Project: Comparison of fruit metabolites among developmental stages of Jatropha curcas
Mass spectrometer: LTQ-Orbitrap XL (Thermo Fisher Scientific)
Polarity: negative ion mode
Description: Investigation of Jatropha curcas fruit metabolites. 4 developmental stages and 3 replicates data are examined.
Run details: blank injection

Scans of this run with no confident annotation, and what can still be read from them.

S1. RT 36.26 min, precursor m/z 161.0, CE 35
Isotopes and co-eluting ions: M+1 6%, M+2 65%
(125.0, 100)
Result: Best ion formula, uncertain: C6H3Cl2O-. Possibly formed in the source.

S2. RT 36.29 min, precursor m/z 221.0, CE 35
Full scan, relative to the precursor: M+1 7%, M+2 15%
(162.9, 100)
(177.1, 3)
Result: Best ion formula, uncertain: C8H5Cl2O3-. The selected precursor is its M+2 isotope peak.

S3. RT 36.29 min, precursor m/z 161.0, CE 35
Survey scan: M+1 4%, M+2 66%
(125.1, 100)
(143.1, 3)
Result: Best ion formula, uncertain: C6H3Cl2O-. Possibly formed in the source.

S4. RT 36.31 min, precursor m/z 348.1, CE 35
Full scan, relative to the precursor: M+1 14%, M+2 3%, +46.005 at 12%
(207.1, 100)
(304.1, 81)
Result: Best ion formula, uncertain: C16H18N3O4S-. A better scan would help confirm this.

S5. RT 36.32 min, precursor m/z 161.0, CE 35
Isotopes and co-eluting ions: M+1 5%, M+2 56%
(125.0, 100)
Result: Ion formula C6H3Cl2O-; adduct and structure open. Possibly formed in the source.

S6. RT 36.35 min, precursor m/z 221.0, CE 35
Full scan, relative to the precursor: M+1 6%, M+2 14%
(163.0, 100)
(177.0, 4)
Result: Ion formula C8H5Cl2O3-; adduct and structure open. The selected precursor is its M+2 isotope peak.

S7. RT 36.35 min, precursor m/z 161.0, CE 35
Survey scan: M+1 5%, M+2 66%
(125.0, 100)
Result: Best ion formula, uncertain: C6H3Cl2O-. Possibly formed in the source.

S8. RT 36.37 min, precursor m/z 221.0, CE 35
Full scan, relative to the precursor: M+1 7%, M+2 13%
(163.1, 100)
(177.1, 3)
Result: Ion formula C8H5Cl2O3-; adduct and structure open. The selected precursor is its M+2 isotope peak.
